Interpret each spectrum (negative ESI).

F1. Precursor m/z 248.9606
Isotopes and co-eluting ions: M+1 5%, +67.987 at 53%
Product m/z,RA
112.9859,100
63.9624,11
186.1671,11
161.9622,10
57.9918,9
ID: Reads as inorganic or metal-containing ion. tR 47.0 min. Energy setting: 37.

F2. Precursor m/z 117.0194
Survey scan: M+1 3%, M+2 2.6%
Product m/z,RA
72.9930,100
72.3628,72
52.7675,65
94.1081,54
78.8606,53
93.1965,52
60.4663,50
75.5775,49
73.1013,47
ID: The ion is C4H5O4-. Some main peaks are unassigned, so the spectrum may be mixed. tR 47.5 min. Energy setting: 37.

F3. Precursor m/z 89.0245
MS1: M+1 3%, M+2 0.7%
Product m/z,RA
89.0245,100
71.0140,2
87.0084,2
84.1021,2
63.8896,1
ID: C3H5O3-; most likely C3H6O3 as [M-H]-. No structure assigned. tR 47.5 min. Energy setting: 37.

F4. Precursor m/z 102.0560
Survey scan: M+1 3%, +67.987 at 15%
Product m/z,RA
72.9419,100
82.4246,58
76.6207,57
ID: The ion is C4H8NO2-. A better scan would help confirm this. Some main peaks are unassigned, so the spectrum may be mixed. tR 47.3 min. Energy setting: 37.

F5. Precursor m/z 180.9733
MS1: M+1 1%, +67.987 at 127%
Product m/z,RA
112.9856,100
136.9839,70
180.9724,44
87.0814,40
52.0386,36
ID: Likely Trifluoroacetic acid, O=C(O)C(F)(F)F (C2HF3O2, [M-H+HCOONa]-). Another ion of the same compound would help confirm this. tR 47.0 min. Energy setting: 37.
Annotated peaks: m/z 112.9856 C2F3O2- (CHNaO2 lost) | m/z 136.9839 C2HF3NaO2- (CO2 lost) | m/z 180.9724 C3HF3NaO4- precursor

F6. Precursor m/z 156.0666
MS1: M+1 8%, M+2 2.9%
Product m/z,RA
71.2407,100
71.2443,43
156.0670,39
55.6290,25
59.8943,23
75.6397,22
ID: The ion is C7H10NO3-. Another ion of the same compound would help confirm this. Some main peaks are unassigned, so the spectrum may be mixed. tR 47.3 min. Energy setting: 37.

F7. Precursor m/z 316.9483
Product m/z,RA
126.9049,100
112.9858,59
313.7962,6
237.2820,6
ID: Reads as inorganic or metal-containing ion. The spectrum may be mixed. tR 47.2 min. Energy setting: 37.

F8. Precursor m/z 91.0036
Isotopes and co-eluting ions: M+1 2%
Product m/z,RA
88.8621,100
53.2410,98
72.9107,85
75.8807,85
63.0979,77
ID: Ion formula probably C2H3O4-. A better scan would help confirm this. Some main peaks are unassigned, so the spectrum may be mixed. tR 47.3 min. Energy setting: 37.

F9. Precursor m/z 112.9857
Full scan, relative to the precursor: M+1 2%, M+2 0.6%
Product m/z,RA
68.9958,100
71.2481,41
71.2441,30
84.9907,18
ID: Tentatively Trifluoroacetic acid, O=C(O)C(F)(F)F or a related isomer (C2HF3O2, [M-H]-). tR 47.1 min. Energy setting: 37.
Possible structures for C2HF3O2 [M-H]- (probability): 0.48 Trifluoroacetic acid, O=C(O)C(F)(F)F | 0.52 not listed
Annotated peaks: m/z 68.9958 CF3- (CO2 lost) | m/z 84.9907 CF3O- (CO lost)

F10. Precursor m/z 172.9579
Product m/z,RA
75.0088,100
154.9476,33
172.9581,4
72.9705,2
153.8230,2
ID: Precursor loses H2O to 154.9476. The spectrum may be mixed. tR 47.2 min. Energy setting: 37.

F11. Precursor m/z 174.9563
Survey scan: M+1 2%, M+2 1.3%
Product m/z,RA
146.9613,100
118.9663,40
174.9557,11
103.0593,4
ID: Reads as inorganic or metal-containing ion. tR 47.1 min. Energy setting: 37.

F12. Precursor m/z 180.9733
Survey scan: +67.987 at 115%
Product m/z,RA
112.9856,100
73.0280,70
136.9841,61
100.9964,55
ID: Likely Trifluoroacetic acid, O=C(O)C(F)(F)F (C2HF3O2, [M-H+HCOONa]-). Another ion of the same compound would help confirm this. tR 47.5 min. Energy setting: 37.
Annotated peaks: m/z 112.9856 C2F3O2- (CHNaO2 lost) | m/z 136.9841 C2HF3NaO2- (CO2 lost)

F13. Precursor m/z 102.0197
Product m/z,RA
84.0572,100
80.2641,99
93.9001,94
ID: The ion is C3H4NO3-. A better scan would help confirm this. Some main peaks are unassigned, so the spectrum may be mixed. The spectrum may be mixed. tR 47.0 min. Energy setting: 37.

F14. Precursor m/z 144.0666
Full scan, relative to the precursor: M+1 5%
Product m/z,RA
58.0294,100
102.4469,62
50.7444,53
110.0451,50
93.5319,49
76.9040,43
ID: C6H10NO3-; most likely C6H11NO3 as [M-H]-. No structure assigned. Some main peaks are unassigned, so the spectrum may be mixed. tR 47.4 min. Energy setting: 37.

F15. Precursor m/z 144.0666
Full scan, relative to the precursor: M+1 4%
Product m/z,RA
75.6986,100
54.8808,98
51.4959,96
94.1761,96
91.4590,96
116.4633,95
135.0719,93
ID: The ion is C6H10NO3-. A better scan would help confirm this. Some main peaks are unassigned, so the spectrum may be mixed. tR 46.9 min. Energy setting: 37.

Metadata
Species: Mus musculus
MS platform: Thermo Q Exactive Plus Orbitrap
This injection: genotype: GLS2 knockout; material: primary hepatocytes; treatment: 5 mM glutamine resupply after glutamine-free medium; time: 60 min after glutamine; chromatography: Other; HILICpak VT50 2D column (150 mm x 2.0 mm, 5 µm particle size, Shodex, Japan)
Project: GLS2KO vs WT mouse hepatocytes
Repository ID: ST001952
